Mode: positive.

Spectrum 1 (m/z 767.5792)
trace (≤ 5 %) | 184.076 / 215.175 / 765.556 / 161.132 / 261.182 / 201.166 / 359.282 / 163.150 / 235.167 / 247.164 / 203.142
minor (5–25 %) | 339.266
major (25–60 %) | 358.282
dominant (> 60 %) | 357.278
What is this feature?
Likely CC(CCC(=O)O)C1CCC2C3C(O)CC4CC(OC(=O)CCC(C)C5CCC6C7CCC8CC(O)CCC8(C)C7CC(O)C56C)CCC4(C)C3CCC12C or a close isomer (C48H78O7, [M+H]+). Class: Steroids and steroid derivatives. A better scan would help confirm this. RT 13.9 min.
Possible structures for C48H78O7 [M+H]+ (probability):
CC(CCC(=O)OC1CCC2(C)C(C1)CC(O)C1C2CCC2(C)C(C(C)CCC(=O)O)CCC12)C1CCC2C3C(O)CC4CC(O)CCC4(C)C3CCC12C, p=0.12
CC(CCC(=O)O)C1CCC2C3C(O)CC4CC(OC(=O)CCC(C)C5CCC6C7CCC8CC(O)CCC8(C)C7CC(O)C56C)CCC4(C)C3CCC12C, p=0.03
CC(CCC(=O)OC1CCC2(C)C(CCC3C2CC(O)C2(C)C(C(C)CCC(=O)O)CCC32)C1)C1CCC2C3CCC4CC(O)CCC4(C)C3CC(O)C12C, p=0.03
CC(CCC(=O)OC1CCC2(C)C(CCC3C2CC(O)C2(C)C(C(C)CCC(=O)O)CCC32)C1)C1CCC2C3C(O)CC4CC(O)CCC4(C)C3CCC12C, p=0.03
something else, p=0.79
Peak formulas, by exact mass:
161.132: C12H17+
339.266: C24H35O+
357.278: C24H37O2+

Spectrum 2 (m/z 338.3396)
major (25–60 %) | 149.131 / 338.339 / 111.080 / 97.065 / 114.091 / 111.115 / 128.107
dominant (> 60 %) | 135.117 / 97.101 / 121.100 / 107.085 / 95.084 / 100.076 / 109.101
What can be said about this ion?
Ion C22H44NO+, likely [M+H]+ of C22H43NO; structure open. RT 13.9 min.
Peak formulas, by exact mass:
95.084: C7H11+
97.065: C6H9O+
97.101: C7H13+
100.076: C5H10NO+
107.085: C8H11+
109.101: C8H13+
111.080: C7H11O+
114.091: C6H12NO+
121.100: C9H13+
128.107: C7H14NO+
135.117: C10H15+
149.131: C11H17+ loss of C11H27NO
338.339: C22H44NO+ (precursor)

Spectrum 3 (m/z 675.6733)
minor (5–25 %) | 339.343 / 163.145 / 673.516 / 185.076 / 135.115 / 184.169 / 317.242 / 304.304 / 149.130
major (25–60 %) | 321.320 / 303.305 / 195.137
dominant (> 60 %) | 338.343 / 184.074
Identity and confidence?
The ion at 338.343 would be the monomer if this is a proton-bound dimer. RT 14.0 min.

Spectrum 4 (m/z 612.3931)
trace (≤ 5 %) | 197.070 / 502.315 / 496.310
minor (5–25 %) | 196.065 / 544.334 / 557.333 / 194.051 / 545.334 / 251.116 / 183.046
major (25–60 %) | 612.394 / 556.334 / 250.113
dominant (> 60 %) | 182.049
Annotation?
Neutral losses: C4H8 to 556.334, C5H8 to 544.334. RT 14.0 min.

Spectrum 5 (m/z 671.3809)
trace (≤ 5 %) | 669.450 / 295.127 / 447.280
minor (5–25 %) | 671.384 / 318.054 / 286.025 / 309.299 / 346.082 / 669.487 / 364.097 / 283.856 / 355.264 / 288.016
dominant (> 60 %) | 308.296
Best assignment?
Best ion formula, uncertain: C38H56ClN2O6+. RT 14.0 min.

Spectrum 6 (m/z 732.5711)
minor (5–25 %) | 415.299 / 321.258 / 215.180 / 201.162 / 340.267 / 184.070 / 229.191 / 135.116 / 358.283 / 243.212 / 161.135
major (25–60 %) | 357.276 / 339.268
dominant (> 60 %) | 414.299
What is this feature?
Fragments with one fitting formula: 135.116 C10H15+. RT 14.1 min.

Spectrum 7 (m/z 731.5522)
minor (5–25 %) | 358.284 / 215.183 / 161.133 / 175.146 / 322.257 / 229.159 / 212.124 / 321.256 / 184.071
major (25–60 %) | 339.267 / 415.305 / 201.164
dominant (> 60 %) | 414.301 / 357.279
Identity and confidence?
Fragments with one fitting formula: 161.133 C12H17+. RT 14.1 min.

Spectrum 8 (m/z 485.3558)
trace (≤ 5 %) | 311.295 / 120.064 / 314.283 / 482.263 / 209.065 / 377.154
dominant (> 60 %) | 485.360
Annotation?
Best ion formula, uncertain: C29H50NaO4+. Another ion of the same compound would help confirm this. RT 14.2 min.

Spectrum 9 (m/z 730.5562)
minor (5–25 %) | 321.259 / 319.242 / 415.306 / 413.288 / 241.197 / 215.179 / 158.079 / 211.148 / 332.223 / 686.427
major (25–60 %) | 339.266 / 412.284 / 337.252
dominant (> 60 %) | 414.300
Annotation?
Ion C44H76NO7+, likely [M+H]+ of C44H75NO7; structure open. A better scan would help confirm this. RT 14.3 min.
Possible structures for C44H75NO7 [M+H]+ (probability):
CCCCCCC(O)CC=CCCCCCCCC(=O)OC1CCC2(C)C(CCC3C2CC(O)C2(C)C(C(C)CCC(=O)NCC(=O)O)CCC32)C1 (in silico), p=0.16
something else, p=0.84
Peak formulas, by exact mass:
211.148: C16H19+
215.179: C16H23+
319.242: C24H31+
337.252: C24H33O+
412.284: C26H38NO3+
414.300: C26H40NO3+

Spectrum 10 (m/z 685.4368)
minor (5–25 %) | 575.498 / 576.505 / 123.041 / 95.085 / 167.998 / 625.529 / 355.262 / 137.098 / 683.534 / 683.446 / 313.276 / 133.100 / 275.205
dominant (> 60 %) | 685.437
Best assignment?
Fragments with one fitting formula: 133.100 C10H13+, 95.085 C7H11+. RT 14.3 min.

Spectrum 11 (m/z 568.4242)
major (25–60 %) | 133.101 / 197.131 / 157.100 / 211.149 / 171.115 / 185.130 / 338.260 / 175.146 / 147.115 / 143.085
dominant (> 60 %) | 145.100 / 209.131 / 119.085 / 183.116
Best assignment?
Fragments with one fitting formula: 145.100 C11H13+, 143.085 C11H11+, 133.101 C10H13+, 119.085 C9H11+. RT 14.4 min.

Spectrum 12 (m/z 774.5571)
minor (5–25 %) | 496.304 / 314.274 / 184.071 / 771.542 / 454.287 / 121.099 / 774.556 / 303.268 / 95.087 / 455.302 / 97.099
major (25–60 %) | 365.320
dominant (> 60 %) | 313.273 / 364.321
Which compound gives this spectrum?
Best ion formula, uncertain: C42H81NO9P+. A better scan would help confirm this. RT 14.4 min.
Peak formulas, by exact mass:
303.268: C21H35O+
313.273: C19H37O3+
364.321: C23H42NO2+
365.320: C27H41+
496.304: C23H47NO8P+
774.556: C42H81NO9P+ (precursor)

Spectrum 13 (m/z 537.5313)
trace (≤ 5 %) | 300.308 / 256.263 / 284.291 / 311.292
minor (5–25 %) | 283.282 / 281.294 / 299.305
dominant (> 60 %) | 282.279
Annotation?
[M+H]+ of C34H68N2O2; a weak lead is N-[2-(hexadecanoylamino)ethyl]hexadecanamide, CCCCCCCCCCCCCCCC(=O)NCCNC(=O)CCCCCCCCCCCCCCC or something close to it. Class: Fatty Acyls. RT 14.5 min.
Possible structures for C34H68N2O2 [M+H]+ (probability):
N-[2-(hexadecanoylamino)ethyl]hexadecanamide, CCCCCCCCCCCCCCCC(=O)NCCNC(=O)CCCCCCCCCCCCCCC, p=0.40
something else, p=0.60
Peak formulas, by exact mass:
281.294: C18H37N2+
282.279: C18H36NO+
299.305: C18H39N2O+

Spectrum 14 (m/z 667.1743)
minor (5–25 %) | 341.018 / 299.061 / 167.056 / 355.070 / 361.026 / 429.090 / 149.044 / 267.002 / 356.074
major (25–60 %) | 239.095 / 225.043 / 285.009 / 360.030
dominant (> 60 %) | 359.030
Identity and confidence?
Reads as siloxane background ion. RT 14.7 min.

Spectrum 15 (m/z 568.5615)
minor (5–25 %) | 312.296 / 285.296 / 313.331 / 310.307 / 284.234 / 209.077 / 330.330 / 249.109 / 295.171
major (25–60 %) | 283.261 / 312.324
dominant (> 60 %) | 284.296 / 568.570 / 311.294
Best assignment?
Candidate ion formulas, none certain: C36H74NO3+ (score 0.59, explains 54%). If right, neutral C36H73NO3, [M+H]+. If C36H74NO3+: peaks explained: 312.324 C20H42NO+, 311.294 C20H39O2+, 284.296 C18H38NO+, 283.261 C18H35O2+. RT 14.8 min.

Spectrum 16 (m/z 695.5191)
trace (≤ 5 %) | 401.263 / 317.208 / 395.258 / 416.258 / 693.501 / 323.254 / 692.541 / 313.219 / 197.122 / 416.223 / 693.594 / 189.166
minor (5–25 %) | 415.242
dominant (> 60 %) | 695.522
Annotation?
Best ion formula, uncertain: C42H72NaO6+. RT 14.9 min.

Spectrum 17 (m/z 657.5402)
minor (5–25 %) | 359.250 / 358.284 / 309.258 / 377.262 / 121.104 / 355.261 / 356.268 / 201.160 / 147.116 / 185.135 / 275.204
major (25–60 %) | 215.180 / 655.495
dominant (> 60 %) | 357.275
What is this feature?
Ion formula C42H73O5+; adduct and structure open. A better scan would help confirm this. RT 14.9 min.

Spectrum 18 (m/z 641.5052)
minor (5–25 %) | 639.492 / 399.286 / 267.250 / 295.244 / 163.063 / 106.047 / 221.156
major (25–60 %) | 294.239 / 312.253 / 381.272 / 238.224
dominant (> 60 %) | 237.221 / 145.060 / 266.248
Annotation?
Ion C36H69N2O7+, likely [M+H]+ of C36H68N2O7; structure open. Class: Carboxylic acids and derivatives. RT 14.9 min.
Possible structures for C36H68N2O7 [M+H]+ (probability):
Topostin D (D640), CCCCCCCCCCCCCC(CC(=O)NCC(=O)NC(CO)C(=O)O)OC(=O)CCCCCCCCCCCC(C)C, p=0.21
CC(C)CCCCCCCCCCCC(=O)OC(CCCCCCCCCCC(C)C)CC(=O)NCC(=O)NC(CO)C(=O)O, p=0.20
NAGlySer 15:0/16:0, CCCCCCCCCCCCCCC(=O)OC(CCCCCCCC)CCCCCCC(=O)NCC(=O)NC(CO)C(=O)O, p=0.13
something else, p=0.46
Peak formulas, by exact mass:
145.060: C5H9N2O3+
237.221: C16H29O+
266.248: C17H32NO+
312.253: C18H34NO3+

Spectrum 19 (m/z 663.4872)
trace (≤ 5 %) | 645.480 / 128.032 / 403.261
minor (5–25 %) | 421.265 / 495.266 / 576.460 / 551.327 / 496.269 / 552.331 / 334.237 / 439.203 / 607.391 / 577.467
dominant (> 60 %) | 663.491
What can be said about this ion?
[M+Na]+ of C36H68N2O7; a weak lead is Topostin D (D640), CCCCCCCCCCCCCC(CC(=O)NCC(=O)NC(CO)C(=O)O)OC(=O)CCCCCCCCCCCC(C)C or something close to it. RT 14.9 min.

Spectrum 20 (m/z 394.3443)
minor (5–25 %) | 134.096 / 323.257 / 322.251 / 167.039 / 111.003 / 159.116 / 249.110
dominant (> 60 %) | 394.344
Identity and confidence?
Likely DODPA, CC(C)(C)CC(C)(C)c1ccc(Nc2ccc(C(C)(C)CC(C)(C)C)cc2)cc1 (C28H43N, [M+H]+). Class: Benzene and substituted derivatives. RT 15.0 min.
Possible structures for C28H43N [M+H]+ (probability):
DODPA, CC(C)(C)CC(C)(C)c1ccc(Nc2ccc(C(C)(C)CC(C)(C)C)cc2)cc1, p=0.75
CCC(C)CC(C)(C)c1ccc(Nc2ccc(C(C)(C)CC(C)(C)C)cc2)cc1, p=0.05
CCCCCC(C)(C)c1cccc(Nc2cccc(C(C)(C)CCCCC)c2)c1, p=0.03
something else, p=0.17
Peak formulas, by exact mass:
134.096: C9H12N+
159.116: C12H15+
322.251: C23H32N+ from *C(C)(C)c1ccc(Nc2ccc(C(C)(C)CC(C)(C)C)cc2)cc1
394.344: C28H44N+ (precursor)

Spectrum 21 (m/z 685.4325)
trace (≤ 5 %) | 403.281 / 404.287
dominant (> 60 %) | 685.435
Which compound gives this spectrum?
Best ion formula, uncertain: C42H63NaO4P+. Another ion of the same compound would help confirm this. RT 15.1 min.

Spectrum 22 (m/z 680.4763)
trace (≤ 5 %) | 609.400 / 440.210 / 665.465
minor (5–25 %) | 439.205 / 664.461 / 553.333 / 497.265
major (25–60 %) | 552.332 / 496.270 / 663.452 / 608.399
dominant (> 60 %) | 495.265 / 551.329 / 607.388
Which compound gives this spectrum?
Likely Tris(2,4-di-tert-butylphenyl)phosphate, CC(C)(C)c1ccc(OP(=O)(Oc2ccc(C(C)(C)C)cc2C(C)(C)C)Oc2ccc(C(C)(C)C)cc2C(C)(C)C)c(C(C)(C)C)c1 (C42H63O4P, [M+NH4]+). Class: Organic phosphoric acids and derivatives. RT 15.2 min.
Possible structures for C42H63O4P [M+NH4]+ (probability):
Tris(2,4-di-tert-butylphenyl)phosphate, CC(C)(C)c1ccc(OP(=O)(Oc2ccc(C(C)(C)C)cc2C(C)(C)C)Oc2ccc(C(C)(C)C)cc2C(C)(C)C)c(C(C)(C)C)c1, p=0.80
something else, p=0.20
Peak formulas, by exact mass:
495.265: C30H40O4P+ loss of C12H27N
551.329: C34H48O4P+ loss of C8H19N
607.388: C38H56O4P+ loss of C4H11N
608.399: C38H57O4P+•
663.452: C42H64O4P+ loss of NH3
664.461: C42H65O4P+•

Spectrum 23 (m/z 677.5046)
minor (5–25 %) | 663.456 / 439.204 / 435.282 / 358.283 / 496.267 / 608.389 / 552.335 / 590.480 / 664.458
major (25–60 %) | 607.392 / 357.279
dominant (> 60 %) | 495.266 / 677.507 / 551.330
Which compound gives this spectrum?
Ion formula C37H70N2NaO7+; adduct and structure open. Another ion of the same compound would help confirm this. Much of the strong signal is not assigned to this ion. RT 15.3 min.

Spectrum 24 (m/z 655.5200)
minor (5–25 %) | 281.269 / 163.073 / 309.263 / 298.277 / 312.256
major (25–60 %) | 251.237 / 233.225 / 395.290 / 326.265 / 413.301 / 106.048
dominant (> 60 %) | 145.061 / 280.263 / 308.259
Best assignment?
[M+H]+ of C37H70N2O7; a weak lead is CC(C)CCCCCCCCCCCC(=O)OC(CCCCCCCCCCCC(C)C)CC(=O)NCC(=O)NC(CO)C(=O)O or something close to it. RT 15.3 min.
Possible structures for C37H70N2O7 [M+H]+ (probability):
CC(C)CCCCCCCCCCCC(=O)OC(CCCCCCCCCCCC(C)C)CC(=O)NCC(=O)NC(CO)C(=O)O, p=0.30
NAGlySer 15:0/17:0, CCCCCCCCCCCCCCC(=O)OC(CCCCCCCC)CCCCCCCC(=O)NCC(=O)NC(CO)C(=O)O, p=0.05
something else, p=0.65
Peak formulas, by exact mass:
145.061: C5H9N2O3+
233.225: C17H29+
251.237: C17H31O+
280.263: C18H34NO+
308.259: C19H34NO2+
312.256: C21H32N2+•
395.290: C22H39N2O4+
413.301: C22H41N2O5+

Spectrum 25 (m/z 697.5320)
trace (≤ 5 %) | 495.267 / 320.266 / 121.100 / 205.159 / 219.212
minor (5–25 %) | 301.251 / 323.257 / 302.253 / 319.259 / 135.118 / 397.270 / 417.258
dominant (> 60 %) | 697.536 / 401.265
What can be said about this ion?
Ion C42H74NaO6+, likely [M+Na]+ of C42H74O6; structure open. Class: Steroids and steroid derivatives. Another ion of the same compound would help confirm this. RT 15.4 min.
Peak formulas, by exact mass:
121.100: C9H13+
205.159: C14H21O+
301.251: C21H33O+
319.259: C19H36NaO2+
323.257: C20H35O3+
397.270: C24H38NaO3+
401.265: C23H38NaO4+
417.258: C23H38NaO5+
697.536: C42H74NaO6+ (precursor)

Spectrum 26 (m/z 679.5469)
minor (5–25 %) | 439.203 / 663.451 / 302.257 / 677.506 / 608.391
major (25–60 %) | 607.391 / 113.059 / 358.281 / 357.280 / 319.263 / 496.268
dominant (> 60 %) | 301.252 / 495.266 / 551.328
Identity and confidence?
Fragments with one fitting formula: 113.059 C6H9O2+. RT 15.4 min.

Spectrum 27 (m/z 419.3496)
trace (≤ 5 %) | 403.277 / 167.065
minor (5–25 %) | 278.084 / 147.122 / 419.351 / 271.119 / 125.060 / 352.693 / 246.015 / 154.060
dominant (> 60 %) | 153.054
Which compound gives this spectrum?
Best ion formula, uncertain: C27H47O3+. A better scan would help confirm this. RT 15.4 min.
Peak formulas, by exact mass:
125.060: C7H9O2+
153.054: C8H9O3+
419.351: C27H47O3+ (precursor)

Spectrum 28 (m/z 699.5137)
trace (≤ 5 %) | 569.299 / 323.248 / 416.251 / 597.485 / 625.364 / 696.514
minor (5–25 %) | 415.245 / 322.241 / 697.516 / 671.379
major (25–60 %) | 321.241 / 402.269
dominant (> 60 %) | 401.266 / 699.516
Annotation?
Best ion formula, uncertain: C41H72NaO7+. A better scan would help confirm this. RT 15.5 min.
Peak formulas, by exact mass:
321.241: C20H33O3+
415.245: C23H36NaO5+
699.516: C41H72NaO7+ (precursor)

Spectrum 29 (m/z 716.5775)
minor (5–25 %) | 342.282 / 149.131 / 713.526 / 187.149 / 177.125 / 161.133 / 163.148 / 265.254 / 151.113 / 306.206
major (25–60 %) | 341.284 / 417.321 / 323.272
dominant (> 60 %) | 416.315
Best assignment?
Ion C44H78NO6+, likely [M+H]+ of C44H77NO6; structure open. RT 15.5 min.
Possible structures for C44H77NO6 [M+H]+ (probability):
CCCCCCC(O)CCCCCCCCCCC(=O)OC1CCC2(C)C(CCC3C2CCC2(C)C(C(C)CCC(=O)NCC(=O)O)CCC32)C1 (in silico), p=0.17
something else, p=0.83
Peak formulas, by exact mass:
149.131: C11H17+
161.133: C12H17+
163.148: C12H19+
187.149: C14H19+
306.206: C18H28NO3+
323.272: C24H35+
341.284: C24H37O+
416.315: C26H42NO3+

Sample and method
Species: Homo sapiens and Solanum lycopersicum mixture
Acquired on: maXis
Serum percent: 0
Material: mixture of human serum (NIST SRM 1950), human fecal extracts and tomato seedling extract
Extract: 70/30 methanol/water, SPE Oasis HLB
Study: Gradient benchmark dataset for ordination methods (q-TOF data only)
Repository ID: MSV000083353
